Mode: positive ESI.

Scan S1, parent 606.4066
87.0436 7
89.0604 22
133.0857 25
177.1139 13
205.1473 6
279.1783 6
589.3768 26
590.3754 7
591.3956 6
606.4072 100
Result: Tentative composition C27H60NO13+. A better scan would help confirm this. Eluted at 3.2 min.

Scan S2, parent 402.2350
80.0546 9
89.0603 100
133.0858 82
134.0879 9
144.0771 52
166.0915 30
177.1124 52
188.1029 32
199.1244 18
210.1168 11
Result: Fragments with one fitting formula: 144.0771 C5H10N3O2+. Eluted at 3.2 min.

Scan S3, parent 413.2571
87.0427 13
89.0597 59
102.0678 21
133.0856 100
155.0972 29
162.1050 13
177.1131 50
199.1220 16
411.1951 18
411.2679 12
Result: Fragments with one fitting formula: 89.0597 C4H9O2+. Eluted at 3.3 min.

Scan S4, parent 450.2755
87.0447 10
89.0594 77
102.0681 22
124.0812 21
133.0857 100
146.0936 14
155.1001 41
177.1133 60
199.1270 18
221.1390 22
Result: Fragments with one fitting formula: 89.0594 C4H9O2+. Eluted at 3.2 min.

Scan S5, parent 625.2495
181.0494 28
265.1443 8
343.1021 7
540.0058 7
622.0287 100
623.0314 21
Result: Tentative composition C30H41O14+. Much of the strong signal is not assigned to this ion. Eluted at 3.2 min.

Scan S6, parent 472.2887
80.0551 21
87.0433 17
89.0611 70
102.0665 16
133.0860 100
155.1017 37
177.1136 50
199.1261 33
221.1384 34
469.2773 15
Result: Fragments with one fitting formula: 102.0665 C3H8N3O+. Eluted at 3.3 min.

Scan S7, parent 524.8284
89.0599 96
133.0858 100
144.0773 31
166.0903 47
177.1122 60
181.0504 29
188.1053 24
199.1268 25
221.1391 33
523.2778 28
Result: Fragments with one fitting formula: 89.0599 C4H9O2+. Eluted at 3.3 min.

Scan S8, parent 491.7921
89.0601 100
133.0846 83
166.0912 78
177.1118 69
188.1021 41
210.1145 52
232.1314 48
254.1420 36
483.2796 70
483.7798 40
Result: Fragments with one fitting formula: 89.0601 C4H9O2+. Eluted at 3.3 min.

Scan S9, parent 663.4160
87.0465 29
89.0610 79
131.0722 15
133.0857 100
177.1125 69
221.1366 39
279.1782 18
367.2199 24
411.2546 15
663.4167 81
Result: Tentative composition C30H63O15+. The call may need more than this one scan. Eluted at 3.2 min.

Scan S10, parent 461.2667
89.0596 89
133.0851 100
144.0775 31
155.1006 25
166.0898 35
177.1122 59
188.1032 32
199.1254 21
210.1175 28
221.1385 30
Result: Fragments with one fitting formula: 89.0596 C4H9O2+. Eluted at 3.2 min.

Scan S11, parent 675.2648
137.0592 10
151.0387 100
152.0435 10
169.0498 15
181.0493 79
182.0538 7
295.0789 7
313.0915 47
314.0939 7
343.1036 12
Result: [M+H]+ of C34H42O14; a weak lead is COc1cc(CC(CO)C(CO)Cc2ccc(OC3OC(COC(=O)c4ccc(O)c(OC)c4)C(O)C(O)C3O)c(OC)c2)ccc1O or something close to it. Class: Lignan glycosides. Eluted at 3.4 min.
Peak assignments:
137.0592 C8H9O2+
151.0387 C8H7O3+
169.0498 C8H9O4+
181.0493 C9H9O4+
313.0915 C14H17O8+
Possible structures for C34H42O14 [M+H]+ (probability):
59% COc1cc(CC(CO)C(CO)Cc2ccc(OC3OC(COC(=O)c4ccc(O)c(OC)c4)C(O)C(O)C3O)c(OC)c2)ccc1O
41% something else

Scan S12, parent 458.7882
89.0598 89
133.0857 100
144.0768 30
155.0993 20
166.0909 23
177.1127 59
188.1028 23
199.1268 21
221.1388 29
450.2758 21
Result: Fragments with one fitting formula: 144.0768 C5H10N3O2+, 89.0598 C4H9O2+. Eluted at 3.2 min.

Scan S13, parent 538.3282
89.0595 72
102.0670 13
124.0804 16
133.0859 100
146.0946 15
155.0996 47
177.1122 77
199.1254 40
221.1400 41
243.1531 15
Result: Fragments with one fitting formula: 89.0595 C4H9O2+. Eluted at 3.4 min.

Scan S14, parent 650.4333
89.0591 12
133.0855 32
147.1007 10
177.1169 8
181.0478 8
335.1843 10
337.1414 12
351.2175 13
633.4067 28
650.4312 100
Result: Precursor loses NH3 to 633.4067. Eluted at 3.3 min.

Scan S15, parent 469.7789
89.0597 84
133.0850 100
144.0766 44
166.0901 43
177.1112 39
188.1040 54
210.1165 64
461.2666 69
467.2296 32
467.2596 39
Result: Fragments with one fitting formula: 144.0766 C5H10N3O2+, 89.0597 C4H9O2+. Eluted at 3.2 min.

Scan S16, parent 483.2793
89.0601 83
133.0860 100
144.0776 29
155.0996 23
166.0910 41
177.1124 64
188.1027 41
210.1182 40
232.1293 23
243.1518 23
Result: Fragments with one fitting formula: 89.0601 C4H9O2+. Eluted at 3.3 min.

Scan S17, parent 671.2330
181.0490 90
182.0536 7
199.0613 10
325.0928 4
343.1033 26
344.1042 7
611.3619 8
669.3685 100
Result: Ion C34H39O14+, likely [M+H]+ of C34H38O14; structure open. Eluted at 3.3 min.

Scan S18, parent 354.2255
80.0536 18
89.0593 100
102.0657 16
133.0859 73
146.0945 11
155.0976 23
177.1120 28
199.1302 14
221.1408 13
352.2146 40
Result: Fragments with one fitting formula: 89.0593 C4H9O2+. Eluted at 3.2 min.

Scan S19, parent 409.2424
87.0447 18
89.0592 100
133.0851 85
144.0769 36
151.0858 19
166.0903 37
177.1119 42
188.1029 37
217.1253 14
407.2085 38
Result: Ion C19H37O9+, likely [M+H]+ of C19H36O9; structure open. A better scan would help confirm this. Eluted at 3.3 min.
Peak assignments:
87.0447 C4H7O2+
89.0592 C4H9O2+
Possible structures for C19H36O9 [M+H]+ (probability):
16% O=C(O)CCCCCCCC(=O)OCCOCCOCCOCCOCCO (in silico)
84% something else

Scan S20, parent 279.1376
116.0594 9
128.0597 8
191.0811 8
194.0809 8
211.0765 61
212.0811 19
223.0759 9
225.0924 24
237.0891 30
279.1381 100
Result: Tentative composition C19H19O2+. A better scan would help confirm this. Eluted at 3.3 min.

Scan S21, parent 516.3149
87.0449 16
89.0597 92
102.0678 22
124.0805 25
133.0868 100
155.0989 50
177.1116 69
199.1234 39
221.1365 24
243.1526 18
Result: Tentative composition C26H46NO9+. A better scan would help confirm this. Eluted at 3.3 min.
Peak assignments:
87.0449 C4H7O2+
89.0597 C4H9O2+

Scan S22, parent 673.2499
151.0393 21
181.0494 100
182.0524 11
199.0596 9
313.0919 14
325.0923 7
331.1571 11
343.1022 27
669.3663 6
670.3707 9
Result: Ion C34H41O14+, likely [M+H]+ of C34H40O14; structure open. Class: Tannins. Eluted at 3.4 min.
Peak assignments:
151.0393 C8H7O3+
181.0494 C9H9O4+
199.0596 C9H11O5+
313.0919 C14H17O8+
325.0923 C15H17O8+
343.1022 C15H19O9+

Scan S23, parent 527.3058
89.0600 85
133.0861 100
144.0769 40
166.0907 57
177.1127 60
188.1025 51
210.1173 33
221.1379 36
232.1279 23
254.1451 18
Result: Tentative composition C24H47O12+. A better scan would help confirm this. Eluted at 3.3 min.
Peak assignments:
89.0600 C4H9O2+
221.1379 C10H21O5+

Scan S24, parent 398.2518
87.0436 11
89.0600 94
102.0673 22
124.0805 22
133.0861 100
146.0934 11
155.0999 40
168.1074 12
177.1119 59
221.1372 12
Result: Fragments with one fitting formula: 89.0600 C4H9O2+, 87.0436 C4H7O2+. Eluted at 3.3 min.

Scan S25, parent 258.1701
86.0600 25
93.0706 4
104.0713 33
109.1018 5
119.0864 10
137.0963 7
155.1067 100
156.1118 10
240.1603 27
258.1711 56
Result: Ion C13H24NO4+, likely [M+H]+ of C13H23NO4; structure open. Eluted at 3.3 min.
Peak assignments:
86.0600 C4H8NO+
93.0706 C7H9+
104.0713 C4H10NO2+
109.1018 C8H13+
119.0864 C9H11+
137.0963 C9H13O+
155.1067 C9H15O2+
240.1603 C13H22NO3+ loss of H2O
258.1711 C13H24NO4+ precursor

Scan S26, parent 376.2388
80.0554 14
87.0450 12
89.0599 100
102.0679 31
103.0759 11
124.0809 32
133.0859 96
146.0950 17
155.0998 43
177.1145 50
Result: Fragments with one fitting formula: 89.0599 C4H9O2+. Eluted at 3.3 min.

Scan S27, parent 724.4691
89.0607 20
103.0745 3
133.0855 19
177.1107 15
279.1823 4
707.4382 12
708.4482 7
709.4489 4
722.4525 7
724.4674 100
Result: Tentative composition C32H70NO16+. The call may need more than this one scan. Eluted at 3.2 min.
Peak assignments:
89.0607 C4H9O2+
103.0745 C5H11O2+
279.1823 C16H25NO3+•
724.4674 C32H70NO16+ precursor
Possible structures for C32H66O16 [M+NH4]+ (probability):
41% COCCOCCOCCOCCOCCOCCOCCOCCOCCOCCOCCOCCOCCOCCOCCOC
59% something else

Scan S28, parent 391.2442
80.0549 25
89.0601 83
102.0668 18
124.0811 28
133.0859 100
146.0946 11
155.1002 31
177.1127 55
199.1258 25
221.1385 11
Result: Fragments with one fitting formula: 89.0601 C4H9O2+. Eluted at 3.2 min.

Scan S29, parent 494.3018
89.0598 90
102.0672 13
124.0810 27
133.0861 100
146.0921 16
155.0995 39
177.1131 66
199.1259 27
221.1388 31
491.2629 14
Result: Fragments with one fitting formula: 146.0921 C5H12N3O2+, 89.0598 C4H9O2+. Eluted at 3.3 min.

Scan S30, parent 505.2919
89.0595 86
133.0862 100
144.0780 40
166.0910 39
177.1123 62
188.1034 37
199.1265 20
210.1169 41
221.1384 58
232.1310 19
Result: Fragments with one fitting formula: 89.0595 C4H9O2+. Eluted at 3.3 min.

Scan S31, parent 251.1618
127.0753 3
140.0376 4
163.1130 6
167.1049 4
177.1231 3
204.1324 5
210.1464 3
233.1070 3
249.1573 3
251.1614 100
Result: Tentative composition C13H24NaO3+. A better scan would help confirm this. Eluted at 3.2 min.

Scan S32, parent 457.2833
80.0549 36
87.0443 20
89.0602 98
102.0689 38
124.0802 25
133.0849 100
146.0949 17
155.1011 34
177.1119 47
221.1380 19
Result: Likely CCCCCCCCCCCCCOCCOCCOCCOCCOS(=O)(=O)O or a close isomer (C21H44O8S, [M+H]+). Eluted at 3.3 min.
Peak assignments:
87.0443 C4H7O2+
89.0602 C4H9O2+
221.1380 C10H21O5+

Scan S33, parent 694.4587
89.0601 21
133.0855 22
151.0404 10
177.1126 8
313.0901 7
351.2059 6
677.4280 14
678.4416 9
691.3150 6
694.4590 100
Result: Fragments with one fitting formula: 89.0601 C4H9O2+. Eluted at 3.4 min.

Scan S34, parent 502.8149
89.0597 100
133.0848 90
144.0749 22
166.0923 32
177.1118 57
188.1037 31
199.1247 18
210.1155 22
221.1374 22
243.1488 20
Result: Fragments with one fitting formula: 89.0597 C4H9O2+. Eluted at 3.3 min.
